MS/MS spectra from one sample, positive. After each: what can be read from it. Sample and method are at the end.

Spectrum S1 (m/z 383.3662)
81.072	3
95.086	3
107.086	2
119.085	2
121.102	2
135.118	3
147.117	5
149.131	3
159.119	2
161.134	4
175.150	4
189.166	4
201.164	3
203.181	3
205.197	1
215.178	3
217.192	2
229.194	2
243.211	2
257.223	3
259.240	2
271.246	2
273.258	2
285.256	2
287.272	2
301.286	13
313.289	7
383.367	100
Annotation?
Best ion formula, uncertain: C28H47+. The call may need more than this one scan. Retention time: 681 s.

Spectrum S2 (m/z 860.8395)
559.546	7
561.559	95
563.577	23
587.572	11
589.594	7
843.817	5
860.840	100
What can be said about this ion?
Best ion formula, uncertain: C56H110NO4+. Retention time: 682 s.
Peak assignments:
- 559.546 C38H71O2+
- 561.559 C38H73O2+
- 563.577 C38H75O2+
- 589.594 C40H77O2+
- 843.817 C56H107O4+ (NH3 lost)
- 860.840 precursor

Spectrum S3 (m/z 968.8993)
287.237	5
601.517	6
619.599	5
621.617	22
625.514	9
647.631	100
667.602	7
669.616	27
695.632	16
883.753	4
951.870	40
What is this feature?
Best ion formula, uncertain: C63H118NO5+. This ion alone may not settle the call. Retention time: 683 s.

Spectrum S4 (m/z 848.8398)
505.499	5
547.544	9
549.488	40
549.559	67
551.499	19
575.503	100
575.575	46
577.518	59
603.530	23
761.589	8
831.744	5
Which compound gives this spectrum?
Best ion formula, uncertain: C55H110NO4+. This ion alone may not settle the call. Retention time: 686 s.

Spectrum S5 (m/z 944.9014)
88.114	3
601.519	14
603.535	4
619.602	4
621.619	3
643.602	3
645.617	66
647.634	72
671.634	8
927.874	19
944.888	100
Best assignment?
Best ion formula, uncertain: C61H118NO5+. Retention time: 687 s.
Peak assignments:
- 603.535 C39H71O4+
- 619.602 C41H79O3+
- 621.619 C41H81O3+
- 643.602 C43H79O3+
- 645.617 C43H81O3+
- 647.634 C43H83O3+
- 671.634 C45H83O3+
- 927.874 C61H115O5+ (NH3 lost)

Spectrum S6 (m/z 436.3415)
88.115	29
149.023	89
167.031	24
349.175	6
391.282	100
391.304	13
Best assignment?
Best ion formula, uncertain: C26H46NO4+. The call may need more than this one scan. Retention time: 691 s.

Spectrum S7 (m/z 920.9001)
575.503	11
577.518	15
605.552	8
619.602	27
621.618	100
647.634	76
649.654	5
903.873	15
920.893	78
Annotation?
Formula: undetermined. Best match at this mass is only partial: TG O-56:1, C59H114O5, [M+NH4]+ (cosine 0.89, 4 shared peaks). Retention time: 701 s.

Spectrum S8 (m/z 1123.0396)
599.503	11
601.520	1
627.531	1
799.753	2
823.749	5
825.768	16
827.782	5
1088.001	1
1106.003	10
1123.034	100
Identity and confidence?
Best ion formula, uncertain: C73H136NO6+. Retention time: 738 s.

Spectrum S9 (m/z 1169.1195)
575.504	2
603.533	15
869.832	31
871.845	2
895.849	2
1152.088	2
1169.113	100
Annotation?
Ion C76H146NO6+, likely [M+NH4]+ of C76H142O6; structure open. Retention time: 827 s.
Peak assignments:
- 869.832 C58H109O4+
- 895.849 C60H111O4+
- 1152.088 C76H143O6+ (NH3 lost)
- 1169.113 precursor

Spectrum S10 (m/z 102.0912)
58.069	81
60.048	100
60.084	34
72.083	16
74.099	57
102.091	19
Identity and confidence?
Best ion formula, uncertain: C5H12NO+. Retention time: 833 s.

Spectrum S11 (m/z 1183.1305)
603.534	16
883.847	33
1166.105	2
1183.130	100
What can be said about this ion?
Best ion formula, uncertain: C77H148NO6+. Retention time: 841 s.
Peak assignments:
- 883.847 C59H111O4+
- 1166.105 C77H145O6+ (NH3 lost)
- 1183.130 precursor

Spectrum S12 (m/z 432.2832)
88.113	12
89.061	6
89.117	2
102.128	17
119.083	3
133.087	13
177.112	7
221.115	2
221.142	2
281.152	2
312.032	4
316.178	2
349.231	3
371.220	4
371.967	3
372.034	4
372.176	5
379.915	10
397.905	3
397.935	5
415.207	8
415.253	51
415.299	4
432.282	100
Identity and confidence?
By mass alone: 133.087 C6H13O3+, 102.128 C6H16N+, 89.061 C4H9O2+, 88.113 C5H14N+. Commonly read as 133.087 (polyethylene glycol unit), though other structures fit. Formula: undetermined. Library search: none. Retention time: 895 s.

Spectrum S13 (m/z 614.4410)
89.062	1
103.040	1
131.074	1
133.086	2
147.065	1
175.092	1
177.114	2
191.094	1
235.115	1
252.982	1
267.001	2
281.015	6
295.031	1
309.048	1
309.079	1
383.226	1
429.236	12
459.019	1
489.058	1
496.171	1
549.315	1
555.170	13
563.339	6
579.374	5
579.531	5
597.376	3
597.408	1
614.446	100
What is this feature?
By mass alone: 133.086 C6H13O3+, 103.040 C4H7O3+. Commonly read as 133.086 (polyethylene glycol unit), though other structures fit. Formula: undetermined. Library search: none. Retention time: 903 s.

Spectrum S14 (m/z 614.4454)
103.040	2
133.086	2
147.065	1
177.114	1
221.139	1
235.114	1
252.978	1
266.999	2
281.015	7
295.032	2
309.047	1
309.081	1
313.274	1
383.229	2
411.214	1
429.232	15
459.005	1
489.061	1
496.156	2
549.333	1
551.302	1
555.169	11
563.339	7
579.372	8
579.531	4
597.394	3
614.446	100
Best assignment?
[M+NH4]+ of C30H60O11; a weak lead is CCCCCCCCCCCCOCCOCCOCCOCCOCCOCCOCCOCCOCC(=O)O or something close to it. Retention time: 964 s.

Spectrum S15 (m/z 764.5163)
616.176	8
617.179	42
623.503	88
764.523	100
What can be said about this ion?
Best ion formula, uncertain: C43H75NO8P+. Retention time: 1019 s.

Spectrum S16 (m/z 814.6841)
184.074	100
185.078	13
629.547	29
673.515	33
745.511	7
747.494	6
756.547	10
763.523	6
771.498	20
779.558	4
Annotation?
Tentatively the lipid SM 42:2;O2 (C47H93N2O6P, [M+H]+). The selected precursor is its M+1 isotope peak. Retention time: 1046 s.

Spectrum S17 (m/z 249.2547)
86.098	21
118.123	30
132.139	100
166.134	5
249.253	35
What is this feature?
By mass alone: 132.139 C7H18NO+, 118.123 C6H16NO+. Formula: undetermined. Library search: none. Retention time: 1066 s.

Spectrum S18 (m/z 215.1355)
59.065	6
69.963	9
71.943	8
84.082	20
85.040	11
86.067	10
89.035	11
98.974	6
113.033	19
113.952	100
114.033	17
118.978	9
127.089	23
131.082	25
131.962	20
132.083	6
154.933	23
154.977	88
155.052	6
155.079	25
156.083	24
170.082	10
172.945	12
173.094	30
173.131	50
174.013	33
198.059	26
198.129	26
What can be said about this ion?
Formula: undetermined. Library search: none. Retention time: 1082 s.

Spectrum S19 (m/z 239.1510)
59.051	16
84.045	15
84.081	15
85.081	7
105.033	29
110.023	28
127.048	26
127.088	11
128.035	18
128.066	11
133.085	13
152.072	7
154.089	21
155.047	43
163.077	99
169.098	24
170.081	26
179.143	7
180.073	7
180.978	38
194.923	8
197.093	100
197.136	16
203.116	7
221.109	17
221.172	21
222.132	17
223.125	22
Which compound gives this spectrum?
By mass alone: 169.098 C8H13N2O2+, 152.072 C8H10NO2+, 110.023 C5H4NO2+, 84.081 C5H10N+, 84.045 C4H6NO+. Formula: undetermined. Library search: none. Retention time: 1098 s.

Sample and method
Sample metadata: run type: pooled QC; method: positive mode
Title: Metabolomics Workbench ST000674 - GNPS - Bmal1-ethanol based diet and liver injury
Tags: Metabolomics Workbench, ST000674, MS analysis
